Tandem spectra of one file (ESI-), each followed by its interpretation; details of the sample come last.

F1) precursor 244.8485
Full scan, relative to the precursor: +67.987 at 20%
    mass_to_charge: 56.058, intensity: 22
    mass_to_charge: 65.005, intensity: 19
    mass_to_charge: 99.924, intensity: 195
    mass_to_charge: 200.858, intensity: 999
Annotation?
Likely inorganic or metal-containing ion. This scan alone may not settle the call. Confidence 0.78. tR 39.6 min. CE 21.5.

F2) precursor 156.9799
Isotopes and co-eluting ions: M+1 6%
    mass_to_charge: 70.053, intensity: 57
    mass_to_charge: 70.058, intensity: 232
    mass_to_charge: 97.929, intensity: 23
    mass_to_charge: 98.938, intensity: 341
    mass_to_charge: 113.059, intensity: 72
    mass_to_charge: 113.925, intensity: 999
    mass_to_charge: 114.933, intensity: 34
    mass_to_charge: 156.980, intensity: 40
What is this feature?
Likely inorganic or metal-containing ion. Confidence 0.80. tR 39.6 min. CE 21.5.

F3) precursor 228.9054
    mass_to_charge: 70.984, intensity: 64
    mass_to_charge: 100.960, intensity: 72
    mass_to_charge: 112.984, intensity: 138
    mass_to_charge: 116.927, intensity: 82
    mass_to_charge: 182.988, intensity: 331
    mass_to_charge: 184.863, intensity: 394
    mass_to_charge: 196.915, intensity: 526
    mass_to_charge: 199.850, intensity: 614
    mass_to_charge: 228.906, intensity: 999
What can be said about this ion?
Likely inorganic or metal-containing ion. Confidence 0.80. tR 39.5 min. CE 21.5.

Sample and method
Species: Solanum lycopersicum
Instrument: Thermo Q Exactive Plus Orbitrap
This injection: material: roots; treatment: hypoxia (48 h waterlogging); method: C30 reversed phase, negative mode; strain: Moneymaker; extract: isopropanol/chloroform/methanol lipid extraction; chromatography: Reversed phase; Thermo Accucore C30 (150 x 2.1mm,2.6um)
Title: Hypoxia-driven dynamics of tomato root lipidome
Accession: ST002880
